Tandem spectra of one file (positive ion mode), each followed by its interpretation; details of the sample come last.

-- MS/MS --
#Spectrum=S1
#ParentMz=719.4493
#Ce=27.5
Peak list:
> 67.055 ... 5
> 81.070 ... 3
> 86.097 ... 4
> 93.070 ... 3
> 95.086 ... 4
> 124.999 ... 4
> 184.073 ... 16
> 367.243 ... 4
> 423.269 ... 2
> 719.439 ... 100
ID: By mass alone: 95.086 C7H11+, 93.070 C7H9+, 86.097 C5H12N+, 81.070 C6H9+, 67.055 C5H7+.

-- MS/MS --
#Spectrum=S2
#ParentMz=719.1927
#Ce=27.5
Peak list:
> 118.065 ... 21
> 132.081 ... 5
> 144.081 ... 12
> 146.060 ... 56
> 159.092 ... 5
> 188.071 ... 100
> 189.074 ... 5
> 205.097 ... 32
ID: By mass alone: 144.081 C10H10N+, 118.065 C8H8N+. Formula candidates: C32H35N2O17+ (88% of fragment height).

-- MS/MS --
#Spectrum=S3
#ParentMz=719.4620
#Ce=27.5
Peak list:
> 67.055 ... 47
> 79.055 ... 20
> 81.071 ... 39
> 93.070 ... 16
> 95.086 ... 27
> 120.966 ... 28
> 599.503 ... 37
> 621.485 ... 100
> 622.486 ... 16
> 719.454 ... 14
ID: Best ion formula, uncertain: C39H69NaO8P+. Estimated probability 0.55.
Assigned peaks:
- 67.055: C5H7+
- 79.055: C6H7+
- 81.071: C6H9+
- 93.070: C7H9+
- 95.086: C7H11+
- 599.503: C37H68NaO4+ (loss of C2HO4P)
- 621.485: C39H66NaO4+ (loss of H3PO4)

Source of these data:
Organism listed for the study: Persicaria chinensis
Acquired on: Q Exactive
Dataset: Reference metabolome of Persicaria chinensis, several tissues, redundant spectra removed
